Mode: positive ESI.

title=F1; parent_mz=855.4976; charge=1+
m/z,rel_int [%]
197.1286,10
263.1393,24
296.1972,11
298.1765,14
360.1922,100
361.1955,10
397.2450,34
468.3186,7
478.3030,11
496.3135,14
Tentatively CC(C)C(NC(=O)C(NC(=O)C1CCCN1C(=O)C(N)C(C)O)C(C)C)C(=O)NC(C(=O)N1CCCC1C(=O)N1CCCC1C(=O)NC(Cc1ccccc1)C(=O)O)C(C)C or a related isomer (C43H66N8O10, [M+H]+). Likely class: Polypeptides. It comes off at 3.7 min.
Chance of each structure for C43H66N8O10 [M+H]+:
CC(C)C(NC(=O)C(NC(=O)C1CCCN1C(=O)C(N)C(C)O)C(C)C)C(=O)NC(C(=O)N1CCCC1C(=O)N1CCCC1C(=O)NC(Cc1ccccc1)C(=O)O)C(C)C 0.62
none of these 0.38
Annotated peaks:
197.1286 = C10H17N2O2+
263.1393 = C14H19N2O3+
296.1972 = C15H26N3O3+
298.1765 = C14H24N3O4+

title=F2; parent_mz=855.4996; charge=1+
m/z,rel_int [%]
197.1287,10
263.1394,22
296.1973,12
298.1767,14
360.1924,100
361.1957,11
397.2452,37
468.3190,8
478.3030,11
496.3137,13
Tentatively CC(C)C(NC(=O)C(NC(=O)C1CCCN1C(=O)C(N)C(C)O)C(C)C)C(=O)NC(C(=O)N1CCCC1C(=O)N1CCCC1C(=O)NC(Cc1ccccc1)C(=O)O)C(C)C or a related isomer (C43H66N8O10, [M+H]+). Likely class: Polypeptides. It comes off at 3.8 min.
Chance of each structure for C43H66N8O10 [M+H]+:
CC(C)C(NC(=O)C(NC(=O)C1CCCN1C(=O)C(N)C(C)O)C(C)C)C(=O)NC(C(=O)N1CCCC1C(=O)N1CCCC1C(=O)NC(Cc1ccccc1)C(=O)O)C(C)C 0.63
none of these 0.37
Annotated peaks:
197.1287 = C10H17N2O2+
263.1394 = C14H19N2O3+
296.1973 = C15H26N3O3+

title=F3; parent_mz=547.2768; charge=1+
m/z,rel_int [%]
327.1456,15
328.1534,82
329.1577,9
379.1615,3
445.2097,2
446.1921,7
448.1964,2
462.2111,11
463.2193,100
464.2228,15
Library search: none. Formula candidates: C27H39N4O8+ 0.09. It comes off at 4.6 min.

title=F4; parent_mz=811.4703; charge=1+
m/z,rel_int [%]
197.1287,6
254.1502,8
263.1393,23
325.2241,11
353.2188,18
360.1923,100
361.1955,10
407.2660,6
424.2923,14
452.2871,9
Tentative composition C41H63N8O9+. It comes off at 3.8 min.
Annotated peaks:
197.1287 = C10H17N2O2+
254.1502 = C12H20N3O3+
263.1393 = C14H19N2O3+
325.2241 = C16H29N4O3+

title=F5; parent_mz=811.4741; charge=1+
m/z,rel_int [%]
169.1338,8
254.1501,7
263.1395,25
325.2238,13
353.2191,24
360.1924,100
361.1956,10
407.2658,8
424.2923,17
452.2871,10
Tentative composition C41H63N8O9+. It comes off at 3.8 min.
Annotated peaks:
169.1338 = C9H17N2O+
254.1501 = C12H20N3O3+
263.1395 = C14H19N2O3+

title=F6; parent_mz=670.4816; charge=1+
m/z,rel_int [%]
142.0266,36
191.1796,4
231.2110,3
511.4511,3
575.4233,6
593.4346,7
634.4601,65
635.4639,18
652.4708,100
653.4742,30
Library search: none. Formula: undetermined. Neutral losses: H2O to 652.4708, 2 H2O to 634.4601. It comes off at 7.1 min.

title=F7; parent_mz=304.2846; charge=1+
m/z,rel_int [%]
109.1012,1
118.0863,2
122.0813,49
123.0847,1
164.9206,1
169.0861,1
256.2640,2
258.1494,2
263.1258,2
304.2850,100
Tentatively N,N-bis(2-hydroxyethyl)tridecan-1-amine oxide, CCCCCCCCCCCCC[N+]([O-])(CCO)CCO or a related isomer (C17H37NO3, [M+H]+). Likely class: Organonitrogen compounds. It comes off at 6.0 min.
Chance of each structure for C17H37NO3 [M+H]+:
N,N-bis(2-hydroxyethyl)tridecan-1-amine oxide, CCCCCCCCCCCCC[N+]([O-])(CCO)CCO 0.68
none of these 0.32
Annotated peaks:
118.0863 = C5H12NO2+
122.0813 = C4H12NO3+
256.2640 = C16H34NO+ loss of CH4O2
304.2850 = precursor

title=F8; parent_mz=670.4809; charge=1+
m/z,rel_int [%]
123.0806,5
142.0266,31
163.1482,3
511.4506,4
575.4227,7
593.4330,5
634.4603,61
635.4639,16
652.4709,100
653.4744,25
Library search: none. Formula candidates: C35H70NNaO7P+ 0.21. Neutral losses: H2O to 652.4709, 2 H2O to 634.4603. It comes off at 6.9 min.

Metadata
Sample origin: Pseudomonas sp. NP10-3
MS platform: Q Exactive
Study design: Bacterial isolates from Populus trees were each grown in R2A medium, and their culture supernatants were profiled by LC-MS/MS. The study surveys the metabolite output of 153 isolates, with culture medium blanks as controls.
Medium: R2A
Material: culture supernatant
Extract: methanol-water (1:1)
Strain: Pseudomonas sp. NP10-3
Method: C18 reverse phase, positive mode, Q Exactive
Project: Populus trees 153 microbial isolates
